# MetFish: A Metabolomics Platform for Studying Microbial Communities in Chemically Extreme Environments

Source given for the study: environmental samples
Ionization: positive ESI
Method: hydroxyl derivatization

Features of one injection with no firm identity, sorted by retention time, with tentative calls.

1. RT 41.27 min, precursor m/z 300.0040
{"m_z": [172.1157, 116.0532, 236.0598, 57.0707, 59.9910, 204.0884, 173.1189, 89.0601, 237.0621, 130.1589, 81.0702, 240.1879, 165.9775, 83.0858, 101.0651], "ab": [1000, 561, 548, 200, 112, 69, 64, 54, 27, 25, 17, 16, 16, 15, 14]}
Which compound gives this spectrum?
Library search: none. No formula scored well. By mass alone: 89.0601 C4H9O2+, 57.0707 C4H9+.

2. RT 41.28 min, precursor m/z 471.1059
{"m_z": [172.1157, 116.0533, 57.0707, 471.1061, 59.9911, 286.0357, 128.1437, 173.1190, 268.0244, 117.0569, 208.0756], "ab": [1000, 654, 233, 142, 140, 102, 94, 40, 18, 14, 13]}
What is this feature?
Reads as aluminium adduct ion (AlC17H25O12Na+). (p = 0.61)

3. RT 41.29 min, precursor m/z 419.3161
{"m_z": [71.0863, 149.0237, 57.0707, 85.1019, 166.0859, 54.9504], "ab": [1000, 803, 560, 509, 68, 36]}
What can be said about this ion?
C26H43O4+; most likely C26H42O4 as [M+H]+. No structure assigned. Class: Benzene and substituted derivatives. (p = 0.98).
Structure candidates for C26H42O4 [M+H]+, most likely first: Diisononyl phthalate, CC(C)CCCCCCOC(=O)c1ccccc1C(=O)OCCCCCCC(C)C 0.30 | Bis(3,5,5-trimethylhexyl) phthalate, CC(CCOC(=O)c1ccccc1C(=O)OCCC(C)CC(C)(C)C)CC(C)(C)C 0.05 | bis(2,4-dimethylheptyl) benzene-1,2-dicarboxylate, CCCC(C)CC(C)COC(=O)c1ccccc1C(=O)OCC(C)CC(C)CCC 0.03 | something else 0.62
Fragment ions: 149.0237 = C8H5O3+ | 85.1019 = C6H13+ | 71.0863 = C5H11+ | 57.0707 = C4H9+

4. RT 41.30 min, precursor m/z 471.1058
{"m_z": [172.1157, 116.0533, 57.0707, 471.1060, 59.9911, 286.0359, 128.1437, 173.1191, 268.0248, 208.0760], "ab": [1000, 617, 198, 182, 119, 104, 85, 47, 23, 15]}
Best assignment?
Reads as aluminium adduct ion (AlC17H25O12Na+). (p = 0.61)

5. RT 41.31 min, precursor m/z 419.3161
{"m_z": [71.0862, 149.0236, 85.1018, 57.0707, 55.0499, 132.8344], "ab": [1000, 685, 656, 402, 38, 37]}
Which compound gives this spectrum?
C26H43O4+; most likely C26H42O4 as [M+H]+. No structure assigned. Class: Benzene and substituted derivatives. (p = 0.98).
Structure candidates for C26H42O4 [M+H]+, most likely first: Diisononyl phthalate, CC(C)CCCCCCOC(=O)c1ccccc1C(=O)OCCCCCCC(C)C 0.30 | Bis(3,5,5-trimethylhexyl) phthalate, CC(CCOC(=O)c1ccccc1C(=O)OCCC(C)CC(C)(C)C)CC(C)(C)C 0.05 | bis(2,4-dimethylheptyl) benzene-1,2-dicarboxylate, CCCC(C)CC(C)COC(=O)c1ccccc1C(=O)OCC(C)CC(C)CCC 0.03 | something else 0.62
Fragment ions: 149.0236 = C8H5O3+ | 85.1018 = C6H13+ | 71.0862 = C5H11+ | 57.0707 = C4H9+

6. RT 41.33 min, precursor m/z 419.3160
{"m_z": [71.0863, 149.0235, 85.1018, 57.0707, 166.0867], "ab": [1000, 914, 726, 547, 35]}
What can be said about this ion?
C26H43O4+; most likely C26H42O4 as [M+H]+. No structure assigned. Class: Benzene and substituted derivatives. (p = 0.98).
Structure candidates for C26H42O4 [M+H]+, most likely first: Diisononyl phthalate, CC(C)CCCCCCOC(=O)c1ccccc1C(=O)OCCCCCCC(C)C 0.30 | Bis(3,5,5-trimethylhexyl) phthalate, CC(CCOC(=O)c1ccccc1C(=O)OCCC(C)CC(C)(C)C)CC(C)(C)C 0.05 | bis(2,4-dimethylheptyl) benzene-1,2-dicarboxylate, CCCC(C)CC(C)COC(=O)c1ccccc1C(=O)OCC(C)CC(C)CCC 0.03 | something else 0.62
Fragment ions: 149.0235 = C8H5O3+ | 85.1018 = C6H13+ | 71.0863 = C5H11+ | 57.0707 = C4H9+

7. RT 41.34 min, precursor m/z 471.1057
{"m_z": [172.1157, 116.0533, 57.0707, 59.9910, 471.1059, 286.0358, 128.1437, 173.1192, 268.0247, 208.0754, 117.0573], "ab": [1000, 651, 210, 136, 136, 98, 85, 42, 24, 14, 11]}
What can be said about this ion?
Reads as aluminium adduct ion (AlC17H25O12Na+). (p = 0.61)

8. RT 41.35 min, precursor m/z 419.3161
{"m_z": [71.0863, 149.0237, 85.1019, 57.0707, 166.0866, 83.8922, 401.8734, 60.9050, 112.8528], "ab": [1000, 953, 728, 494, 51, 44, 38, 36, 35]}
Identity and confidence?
C26H43O4+; most likely C26H42O4 as [M+H]+. No structure assigned. Class: Benzene and substituted derivatives. (p = 0.98).
Structure candidates for C26H42O4 [M+H]+, most likely first: Diisononyl phthalate, CC(C)CCCCCCOC(=O)c1ccccc1C(=O)OCCCCCCC(C)C 0.30 | Bis(3,5,5-trimethylhexyl) phthalate, CC(CCOC(=O)c1ccccc1C(=O)OCCC(C)CC(C)(C)C)CC(C)(C)C 0.05 | bis(2,4-dimethylheptyl) benzene-1,2-dicarboxylate, CCCC(C)CC(C)COC(=O)c1ccccc1C(=O)OCC(C)CC(C)CCC 0.03 | something else 0.62
Fragment ions: 149.0237 = C8H5O3+ | 85.1019 = C6H13+ | 71.0863 = C5H11+ | 57.0707 = C4H9+
